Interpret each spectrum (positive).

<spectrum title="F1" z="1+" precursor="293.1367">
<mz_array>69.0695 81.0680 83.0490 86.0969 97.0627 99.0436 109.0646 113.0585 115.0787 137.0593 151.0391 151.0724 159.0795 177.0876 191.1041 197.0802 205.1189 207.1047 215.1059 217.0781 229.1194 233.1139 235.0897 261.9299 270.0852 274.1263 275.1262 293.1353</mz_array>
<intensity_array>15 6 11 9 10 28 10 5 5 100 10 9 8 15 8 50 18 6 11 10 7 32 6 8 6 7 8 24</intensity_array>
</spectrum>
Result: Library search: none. Candidate ion formulas, none certain: C14H22NaO5+ 0.12. Mass differences fit C2H4O2 to 233.1139. Small ions: 109.0646 C7H9O+, 86.0969 C5H12N+, 83.0490 C5H7O+, 69.0695 C5H9+.

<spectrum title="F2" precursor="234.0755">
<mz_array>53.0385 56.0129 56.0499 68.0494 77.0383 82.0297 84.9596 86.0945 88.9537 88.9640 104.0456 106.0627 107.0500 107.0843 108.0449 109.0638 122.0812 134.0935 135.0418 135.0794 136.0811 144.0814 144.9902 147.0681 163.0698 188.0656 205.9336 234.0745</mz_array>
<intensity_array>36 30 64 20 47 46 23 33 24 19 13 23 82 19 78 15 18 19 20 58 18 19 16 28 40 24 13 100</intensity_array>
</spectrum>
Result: Ion formula probably C12H12NO4+.

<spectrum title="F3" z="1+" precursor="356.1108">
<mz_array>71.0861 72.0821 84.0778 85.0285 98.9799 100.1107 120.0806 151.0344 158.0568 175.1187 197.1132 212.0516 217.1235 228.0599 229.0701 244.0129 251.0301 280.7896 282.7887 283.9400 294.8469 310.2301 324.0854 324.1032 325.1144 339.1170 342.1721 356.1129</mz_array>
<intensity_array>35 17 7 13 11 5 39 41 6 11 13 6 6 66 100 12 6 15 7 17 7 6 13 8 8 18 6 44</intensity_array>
<annotation>"C5H11+" "" "" "C4H5O2+" "" "" "C8H10N+" "" "C8H9NNaO+" "" "" "C7H11NNaO5+" "" "" "C10H13O6+" "" "C13H8NaO4+" "" "" "" "" "" "" "" "" "" "" "C17H19NNaO6+ precursor"</annotation>
</spectrum>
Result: Ion formula probably C17H19NNaO6+. Estimated probability 0.59.

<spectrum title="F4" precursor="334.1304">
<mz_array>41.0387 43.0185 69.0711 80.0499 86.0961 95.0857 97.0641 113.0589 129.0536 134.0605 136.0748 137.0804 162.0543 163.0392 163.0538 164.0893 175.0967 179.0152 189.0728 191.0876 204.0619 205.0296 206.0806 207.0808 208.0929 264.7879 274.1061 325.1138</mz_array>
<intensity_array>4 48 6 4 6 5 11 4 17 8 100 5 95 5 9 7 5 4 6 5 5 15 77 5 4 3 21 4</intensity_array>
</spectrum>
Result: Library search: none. No confident formula. Small ions: 95.0857 C7H11+, 86.0961 C5H12N+, 43.0185 C2H3O+.

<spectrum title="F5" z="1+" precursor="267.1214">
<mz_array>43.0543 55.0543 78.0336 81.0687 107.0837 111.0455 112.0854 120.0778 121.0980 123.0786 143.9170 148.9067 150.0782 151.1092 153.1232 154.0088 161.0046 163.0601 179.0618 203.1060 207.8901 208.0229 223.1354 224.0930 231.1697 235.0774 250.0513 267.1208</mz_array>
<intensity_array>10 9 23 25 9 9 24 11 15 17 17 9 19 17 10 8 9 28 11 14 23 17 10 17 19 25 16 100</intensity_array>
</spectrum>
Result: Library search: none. No confident formula. Mass differences fit CH2O2 + H2O to 203.1060. Small ions: 78.0336 C5H4N+, 55.0543 C4H7+, 43.0543 C3H7+.

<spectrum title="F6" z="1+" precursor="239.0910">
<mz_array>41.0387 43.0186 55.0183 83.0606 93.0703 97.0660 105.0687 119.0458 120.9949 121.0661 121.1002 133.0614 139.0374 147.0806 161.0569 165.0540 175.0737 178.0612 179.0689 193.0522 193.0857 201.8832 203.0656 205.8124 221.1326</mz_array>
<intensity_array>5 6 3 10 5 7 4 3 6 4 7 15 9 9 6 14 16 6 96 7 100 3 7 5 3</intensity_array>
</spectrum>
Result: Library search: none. No confident formula. Mass differences fit CH2O2 to 193.0857, C2H4O2 to 179.0689, CH2O2 + H2O to 175.0737. Small ions: 121.1002 C9H13+, 83.0606 C4H7N2+, 41.0387 C3H5+.

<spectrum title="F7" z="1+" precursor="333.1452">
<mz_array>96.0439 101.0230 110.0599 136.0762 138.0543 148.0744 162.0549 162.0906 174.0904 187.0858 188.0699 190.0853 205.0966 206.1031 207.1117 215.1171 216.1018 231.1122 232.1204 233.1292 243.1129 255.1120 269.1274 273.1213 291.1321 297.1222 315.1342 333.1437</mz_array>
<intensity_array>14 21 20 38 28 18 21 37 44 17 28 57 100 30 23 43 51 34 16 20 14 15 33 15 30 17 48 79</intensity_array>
<annotation>"C5H6NO+" "C4H5O3+" "C6H8NO+" "C8H10NO+" "C7H8NO2+" "C9H10NO+" "C9H8NO2+" "C10H12NO+" "C11H12NO+" "C11H11N2O+" "C11H10NO2+" "C11H12NO2+" "C11H13N2O2+" "" "C11H15N2O2+" "C13H15N2O+" "C13H14NO2+" "C13H15N2O2+" "C13H16N2O2+•" "" "C14H15N2O2+" "C15H15N2O2+" "C16H17N2O2+" "" "C15H19N2O4+" "C17H17N2O3+" "C17H19N2O4+" "C17H21N2O5+ precursor"</annotation>
</spectrum>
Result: Ion formula probably C17H21N2O5+. Estimated probability 0.88.

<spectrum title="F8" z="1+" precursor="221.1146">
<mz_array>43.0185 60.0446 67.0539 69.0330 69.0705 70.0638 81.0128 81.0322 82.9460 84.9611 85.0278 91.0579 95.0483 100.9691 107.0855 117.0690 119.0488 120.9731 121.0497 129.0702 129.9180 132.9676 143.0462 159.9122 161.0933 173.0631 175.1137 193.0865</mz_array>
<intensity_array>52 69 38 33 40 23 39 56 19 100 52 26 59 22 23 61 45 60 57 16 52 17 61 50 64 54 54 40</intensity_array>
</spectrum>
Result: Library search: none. No confident formula. Mass differences fit C2H4O2 to 161.0933. Small ions: 117.0690 C9H9+, 107.0855 C8H11+, 85.0278 C4H5O2+, 69.0705 C5H9+, 67.0539 C5H7+, 60.0446 C2H6NO+, 43.0185 C2H3O+.

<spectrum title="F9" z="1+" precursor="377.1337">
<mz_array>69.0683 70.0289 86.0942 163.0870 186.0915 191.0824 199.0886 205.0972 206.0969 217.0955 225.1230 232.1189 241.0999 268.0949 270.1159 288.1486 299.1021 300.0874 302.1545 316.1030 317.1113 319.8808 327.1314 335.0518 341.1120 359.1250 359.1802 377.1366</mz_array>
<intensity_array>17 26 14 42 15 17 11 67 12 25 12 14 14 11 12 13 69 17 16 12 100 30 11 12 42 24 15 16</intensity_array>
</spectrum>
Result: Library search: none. No confident formula. Mass differences fit 2 H2O to 341.1120, C2H4O2 to 317.1113. Small ions: 70.0289 C3H4NO+.

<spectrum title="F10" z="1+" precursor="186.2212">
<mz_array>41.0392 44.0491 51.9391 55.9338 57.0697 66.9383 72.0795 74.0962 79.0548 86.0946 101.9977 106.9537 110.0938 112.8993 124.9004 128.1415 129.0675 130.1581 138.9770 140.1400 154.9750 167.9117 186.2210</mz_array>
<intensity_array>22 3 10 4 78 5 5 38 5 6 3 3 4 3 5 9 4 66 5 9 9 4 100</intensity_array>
<annotation>"C3H5+" "" "" "" "C4H9+" "" "" "C4H12N+" "" "" "" "" "" "" "" "" "" "C8H20N+" "" "" "" "" "C12H28N+ precursor"</annotation>
</spectrum>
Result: Ion formula probably C12H28N+. The call may need more than this one scan. Estimated probability 0.84.

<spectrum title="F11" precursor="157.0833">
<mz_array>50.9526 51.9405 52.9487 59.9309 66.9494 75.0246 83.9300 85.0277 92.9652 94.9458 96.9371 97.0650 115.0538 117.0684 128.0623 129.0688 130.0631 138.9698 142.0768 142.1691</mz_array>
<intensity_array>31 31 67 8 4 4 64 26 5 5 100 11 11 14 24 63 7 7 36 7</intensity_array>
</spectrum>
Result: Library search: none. No confident formula. Small ions: 85.0277 C4H5O2+.

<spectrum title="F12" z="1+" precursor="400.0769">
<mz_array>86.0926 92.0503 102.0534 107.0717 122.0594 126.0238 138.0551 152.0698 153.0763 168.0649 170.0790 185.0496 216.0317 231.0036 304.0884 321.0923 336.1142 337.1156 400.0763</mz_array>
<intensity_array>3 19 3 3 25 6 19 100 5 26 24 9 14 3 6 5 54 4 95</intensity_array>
<annotation>"" "C3H7FNO+" "" "" "C7H8NO+" "" "" "C8H10NO2+ (*Cc1nccc(OC)c1OC)" "" "" "" "C11H6FN2+" "C8H10NO4S+ (*S(=O)(=O)Cc1nccc(OC)c1OC)" "" "C15H12F2N3O2+" "" "C16H16F2N3O3+" "" "C16H16F2N3O5S+ precursor"</annotation>
</spectrum>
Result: Likely COc1ccnc(CS(=O)(=O)c2nc3ccc(OC(F)F)cc3[nH]2)c1OC (C16H15F2N3O5S, [M+H]+). Estimated probability 0.79.
Possible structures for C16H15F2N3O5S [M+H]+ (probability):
- 0.79 COc1ccnc(CS(=O)(=O)c2nc3ccc(OC(F)F)cc3[nH]2)c1OC
- 0.21 not listed

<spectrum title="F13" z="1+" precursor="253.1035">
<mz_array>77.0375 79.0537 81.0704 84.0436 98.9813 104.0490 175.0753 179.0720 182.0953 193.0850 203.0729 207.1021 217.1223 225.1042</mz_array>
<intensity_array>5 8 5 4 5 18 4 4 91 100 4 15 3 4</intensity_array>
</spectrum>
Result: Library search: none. No confident formula. Small ions: 104.0490 C7H6N+, 81.0704 C6H9+, 79.0537 C6H7+.

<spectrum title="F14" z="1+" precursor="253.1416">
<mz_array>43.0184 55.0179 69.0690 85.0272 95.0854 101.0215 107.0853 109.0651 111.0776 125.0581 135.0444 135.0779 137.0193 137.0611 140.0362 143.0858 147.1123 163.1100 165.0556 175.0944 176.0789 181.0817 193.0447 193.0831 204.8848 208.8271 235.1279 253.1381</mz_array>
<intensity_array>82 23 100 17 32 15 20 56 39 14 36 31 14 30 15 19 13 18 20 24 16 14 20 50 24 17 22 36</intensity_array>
<annotation>"C2H3O+" "C3H3O+" "C5H9+" "" "C7H11+" "C2H6NaO3+" "C8H11+" "C7H9O+" "C5H12NaO+" "" "" "C7H12NaO+" "" "" "" "C11H11+" "" "" "" "" "" "" "" "C9H14NaO3+" "" "" "" "C12H22NaO4+ precursor"</annotation>
</spectrum>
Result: Ion formula probably C12H22NaO4+. The call may need more than this one scan. Estimated probability 0.55.

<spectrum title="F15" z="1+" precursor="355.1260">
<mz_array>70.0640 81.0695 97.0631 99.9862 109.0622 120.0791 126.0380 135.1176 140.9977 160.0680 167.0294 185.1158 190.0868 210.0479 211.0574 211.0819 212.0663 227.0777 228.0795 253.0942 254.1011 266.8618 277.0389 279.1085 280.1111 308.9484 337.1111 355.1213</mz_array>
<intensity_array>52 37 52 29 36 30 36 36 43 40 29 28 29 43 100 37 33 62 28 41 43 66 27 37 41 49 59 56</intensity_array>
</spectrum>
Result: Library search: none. No confident formula. Small ions: 81.0695 C6H9+.

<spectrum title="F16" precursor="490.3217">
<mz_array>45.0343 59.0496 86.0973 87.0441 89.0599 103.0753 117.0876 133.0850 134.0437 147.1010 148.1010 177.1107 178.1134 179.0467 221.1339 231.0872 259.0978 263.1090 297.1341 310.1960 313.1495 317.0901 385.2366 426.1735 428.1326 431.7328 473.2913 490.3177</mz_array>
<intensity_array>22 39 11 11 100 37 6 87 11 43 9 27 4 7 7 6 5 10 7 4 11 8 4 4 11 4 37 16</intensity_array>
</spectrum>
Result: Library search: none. No confident formula. Small ions: 103.0753 C5H11O2+, 89.0599 C4H9O2+, 87.0441 C4H7O2+, 59.0496 C3H7O+.

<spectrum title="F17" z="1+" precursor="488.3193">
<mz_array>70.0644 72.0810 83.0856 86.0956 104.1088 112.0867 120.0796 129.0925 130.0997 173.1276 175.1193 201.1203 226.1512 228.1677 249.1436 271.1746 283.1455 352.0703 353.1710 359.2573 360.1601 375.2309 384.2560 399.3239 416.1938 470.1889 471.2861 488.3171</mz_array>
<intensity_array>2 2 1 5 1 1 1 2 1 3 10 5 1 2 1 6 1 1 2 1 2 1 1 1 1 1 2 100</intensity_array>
<annotation>"C4H8N+" "C4H10N+" "C6H11+" "C5H12N+" "" "C5H10N3+" "C8H10N+" "" "" "C8H17N2O2+" "C6H15N4O2+" "" "C6H20N5O4+" "" "C10H21N2O5+" "" "" "" "" "" "C12H22N7O6+" "" "C13H34N7O6+" "" "" "" "" "C21H42N7O6+ precursor"</annotation>
</spectrum>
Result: Ion formula probably C21H42N7O6+. Estimated probability 0.50.

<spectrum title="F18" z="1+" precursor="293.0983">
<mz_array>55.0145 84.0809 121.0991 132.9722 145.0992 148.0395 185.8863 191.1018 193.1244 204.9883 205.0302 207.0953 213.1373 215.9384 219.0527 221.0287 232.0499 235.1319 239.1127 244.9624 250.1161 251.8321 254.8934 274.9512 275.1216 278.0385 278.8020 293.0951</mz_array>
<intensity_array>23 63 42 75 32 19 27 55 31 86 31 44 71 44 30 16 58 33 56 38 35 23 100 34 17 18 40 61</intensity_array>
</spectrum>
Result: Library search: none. No confident formula. Small ions: 84.0809 C5H10N+.

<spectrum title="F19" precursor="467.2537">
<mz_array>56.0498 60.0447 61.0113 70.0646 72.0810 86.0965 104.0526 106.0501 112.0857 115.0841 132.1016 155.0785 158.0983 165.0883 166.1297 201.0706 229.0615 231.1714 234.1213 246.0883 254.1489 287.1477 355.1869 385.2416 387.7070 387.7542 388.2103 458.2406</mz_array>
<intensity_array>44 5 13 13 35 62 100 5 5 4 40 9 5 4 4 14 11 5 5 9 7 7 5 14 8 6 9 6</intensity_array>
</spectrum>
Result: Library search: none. No confident formula. Small ions: 132.1016 C6H14NO2+, 86.0965 C5H12N+, 72.0810 C4H10N+, 70.0646 C4H8N+, 60.0447 C2H6NO+, 56.0498 C3H6N+.

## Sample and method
Organism: Homo sapiens
Instrument: 6545 Q-TOF LC/MS
Study: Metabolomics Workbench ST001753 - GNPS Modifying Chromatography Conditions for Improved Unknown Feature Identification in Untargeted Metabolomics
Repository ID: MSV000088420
